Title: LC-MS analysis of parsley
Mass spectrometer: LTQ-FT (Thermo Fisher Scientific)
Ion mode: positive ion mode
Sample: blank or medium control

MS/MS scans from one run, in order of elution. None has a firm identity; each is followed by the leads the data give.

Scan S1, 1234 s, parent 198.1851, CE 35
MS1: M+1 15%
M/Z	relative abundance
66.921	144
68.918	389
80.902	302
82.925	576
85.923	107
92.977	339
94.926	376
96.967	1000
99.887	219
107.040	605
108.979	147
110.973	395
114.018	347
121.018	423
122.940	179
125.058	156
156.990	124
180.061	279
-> Tentative composition C12H24NO+. Much of the strong signal is not assigned to this ion.

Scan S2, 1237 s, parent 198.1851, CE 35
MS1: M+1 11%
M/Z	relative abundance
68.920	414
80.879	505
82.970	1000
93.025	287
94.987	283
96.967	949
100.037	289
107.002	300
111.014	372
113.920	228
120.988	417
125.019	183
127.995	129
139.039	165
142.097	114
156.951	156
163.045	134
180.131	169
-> Tentative composition C12H24NO+. Much of the strong signal is not assigned to this ion.

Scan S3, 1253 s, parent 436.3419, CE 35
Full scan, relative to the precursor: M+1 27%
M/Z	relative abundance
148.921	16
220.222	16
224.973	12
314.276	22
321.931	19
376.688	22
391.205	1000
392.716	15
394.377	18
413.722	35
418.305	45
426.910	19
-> Tentative composition C26H46NO4+. Much of the strong signal is not assigned to this ion.

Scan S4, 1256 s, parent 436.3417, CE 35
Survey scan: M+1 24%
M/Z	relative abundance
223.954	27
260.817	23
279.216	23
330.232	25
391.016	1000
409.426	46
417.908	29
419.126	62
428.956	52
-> Tentative composition C26H46NO4+. Much of the strong signal is not assigned to this ion.

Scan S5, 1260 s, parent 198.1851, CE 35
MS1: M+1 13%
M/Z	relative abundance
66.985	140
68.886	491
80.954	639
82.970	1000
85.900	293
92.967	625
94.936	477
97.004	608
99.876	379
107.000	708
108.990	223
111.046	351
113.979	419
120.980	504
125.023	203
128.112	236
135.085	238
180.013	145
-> Tentative composition C12H24NO+. Much of the strong signal is not assigned to this ion.

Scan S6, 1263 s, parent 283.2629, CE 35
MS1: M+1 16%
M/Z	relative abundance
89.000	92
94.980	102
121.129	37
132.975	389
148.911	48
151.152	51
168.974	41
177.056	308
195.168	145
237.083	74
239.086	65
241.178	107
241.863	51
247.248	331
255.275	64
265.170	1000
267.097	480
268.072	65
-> Tentative composition C18H35O2+. Much of the strong signal is not assigned to this ion.

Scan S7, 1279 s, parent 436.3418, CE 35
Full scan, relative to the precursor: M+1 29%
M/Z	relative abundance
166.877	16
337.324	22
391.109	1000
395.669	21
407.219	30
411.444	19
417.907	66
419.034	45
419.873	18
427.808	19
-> Tentative composition C26H46NO4+. Much of the strong signal is not assigned to this ion.

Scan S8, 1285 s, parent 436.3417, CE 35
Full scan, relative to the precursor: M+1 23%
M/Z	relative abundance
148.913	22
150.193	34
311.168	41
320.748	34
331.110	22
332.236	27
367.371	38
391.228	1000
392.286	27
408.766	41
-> Tentative composition C26H46NO4+. Much of the strong signal is not assigned to this ion.

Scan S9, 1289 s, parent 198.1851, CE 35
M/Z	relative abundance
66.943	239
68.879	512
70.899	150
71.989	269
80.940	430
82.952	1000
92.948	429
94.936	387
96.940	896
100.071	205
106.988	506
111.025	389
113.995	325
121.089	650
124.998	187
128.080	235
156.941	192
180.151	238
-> Tentative composition C12H24NO+. Much of the strong signal is not assigned to this ion.

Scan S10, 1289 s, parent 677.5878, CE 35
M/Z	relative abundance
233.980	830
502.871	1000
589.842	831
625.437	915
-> Reads as inorganic or metal-containing ion. (p = 0.65) The spectrum may be mixed.

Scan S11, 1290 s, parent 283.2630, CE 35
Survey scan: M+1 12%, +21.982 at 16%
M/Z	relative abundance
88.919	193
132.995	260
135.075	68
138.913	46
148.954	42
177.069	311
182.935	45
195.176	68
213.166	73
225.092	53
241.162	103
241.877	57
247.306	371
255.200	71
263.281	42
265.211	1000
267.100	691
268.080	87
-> Tentative composition C18H35O2+. Much of the strong signal is not assigned to this ion.

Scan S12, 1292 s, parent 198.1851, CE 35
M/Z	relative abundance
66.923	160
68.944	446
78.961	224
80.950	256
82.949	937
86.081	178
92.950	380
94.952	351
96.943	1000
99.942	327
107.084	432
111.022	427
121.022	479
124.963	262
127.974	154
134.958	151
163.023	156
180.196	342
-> Tentative composition C12H24NO+. Much of the strong signal is not assigned to this ion.

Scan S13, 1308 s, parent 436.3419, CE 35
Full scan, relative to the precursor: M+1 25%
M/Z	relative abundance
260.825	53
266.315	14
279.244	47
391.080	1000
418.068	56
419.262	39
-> Tentative composition C26H46NO4+. Much of the strong signal is not assigned to this ion.

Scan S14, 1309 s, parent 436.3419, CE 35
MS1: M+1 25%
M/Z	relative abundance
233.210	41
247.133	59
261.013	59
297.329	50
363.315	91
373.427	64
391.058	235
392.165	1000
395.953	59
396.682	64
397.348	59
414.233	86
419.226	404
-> Tentative composition C26H46NO4+. Much of the strong signal is not assigned to this ion.

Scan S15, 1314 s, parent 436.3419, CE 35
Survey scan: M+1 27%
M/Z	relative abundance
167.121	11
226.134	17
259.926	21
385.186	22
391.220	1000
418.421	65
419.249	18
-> Tentative composition C26H46NO4+. Much of the strong signal is not assigned to this ion.

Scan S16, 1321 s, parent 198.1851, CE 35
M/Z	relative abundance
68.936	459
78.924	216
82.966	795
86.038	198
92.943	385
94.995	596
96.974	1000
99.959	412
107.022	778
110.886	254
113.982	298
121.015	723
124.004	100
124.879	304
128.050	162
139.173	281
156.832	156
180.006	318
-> Tentative composition C12H24NO+. Much of the strong signal is not assigned to this ion.

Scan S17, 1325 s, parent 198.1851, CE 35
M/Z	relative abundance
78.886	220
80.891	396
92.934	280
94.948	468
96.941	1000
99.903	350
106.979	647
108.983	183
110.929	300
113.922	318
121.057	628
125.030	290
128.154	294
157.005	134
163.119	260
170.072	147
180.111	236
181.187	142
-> Tentative composition C12H24NO+. Much of the strong signal is not assigned to this ion.

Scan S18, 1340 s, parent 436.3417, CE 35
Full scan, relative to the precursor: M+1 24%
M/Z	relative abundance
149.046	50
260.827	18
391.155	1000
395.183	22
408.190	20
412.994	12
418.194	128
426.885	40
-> Tentative composition C26H46NO4+. Much of the strong signal is not assigned to this ion.

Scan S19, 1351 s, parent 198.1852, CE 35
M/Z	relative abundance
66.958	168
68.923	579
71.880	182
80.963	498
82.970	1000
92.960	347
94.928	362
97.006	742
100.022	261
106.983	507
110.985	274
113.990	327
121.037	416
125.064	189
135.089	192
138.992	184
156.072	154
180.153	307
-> Tentative composition C12H24NO+. Much of the strong signal is not assigned to this ion.

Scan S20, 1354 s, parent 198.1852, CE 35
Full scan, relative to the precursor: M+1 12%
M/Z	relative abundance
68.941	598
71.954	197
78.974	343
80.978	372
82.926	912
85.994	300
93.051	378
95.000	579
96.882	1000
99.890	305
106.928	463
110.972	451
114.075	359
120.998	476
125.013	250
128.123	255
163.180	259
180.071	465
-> Tentative composition C12H24NO+. Much of the strong signal is not assigned to this ion.

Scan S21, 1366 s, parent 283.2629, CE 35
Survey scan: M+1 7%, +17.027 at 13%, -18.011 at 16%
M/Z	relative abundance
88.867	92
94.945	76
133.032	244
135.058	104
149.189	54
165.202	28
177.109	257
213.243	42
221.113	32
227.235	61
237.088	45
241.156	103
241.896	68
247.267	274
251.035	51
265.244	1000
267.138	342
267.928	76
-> Tentative composition C18H35O2+. Much of the strong signal is not assigned to this ion.

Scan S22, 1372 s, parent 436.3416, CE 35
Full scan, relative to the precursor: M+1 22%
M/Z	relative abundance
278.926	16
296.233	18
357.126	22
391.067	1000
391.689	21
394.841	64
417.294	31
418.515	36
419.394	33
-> Tentative composition C26H46NO4+. Much of the strong signal is not assigned to this ion.

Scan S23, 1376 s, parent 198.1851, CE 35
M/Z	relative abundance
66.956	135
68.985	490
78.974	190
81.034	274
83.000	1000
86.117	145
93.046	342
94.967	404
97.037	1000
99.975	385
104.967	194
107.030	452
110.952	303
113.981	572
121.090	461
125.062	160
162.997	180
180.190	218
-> Tentative composition C12H24NO+. Much of the strong signal is not assigned to this ion.

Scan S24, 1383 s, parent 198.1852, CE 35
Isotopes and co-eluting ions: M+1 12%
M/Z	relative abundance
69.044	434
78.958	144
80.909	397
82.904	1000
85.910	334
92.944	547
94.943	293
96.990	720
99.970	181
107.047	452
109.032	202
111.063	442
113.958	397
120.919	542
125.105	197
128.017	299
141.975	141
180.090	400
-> Tentative composition C12H24NO+. Much of the strong signal is not assigned to this ion.

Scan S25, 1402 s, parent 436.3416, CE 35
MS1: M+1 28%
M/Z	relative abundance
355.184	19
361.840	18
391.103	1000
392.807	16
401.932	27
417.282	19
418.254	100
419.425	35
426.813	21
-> Tentative composition C26H46NO4+. Much of the strong signal is not assigned to this ion.
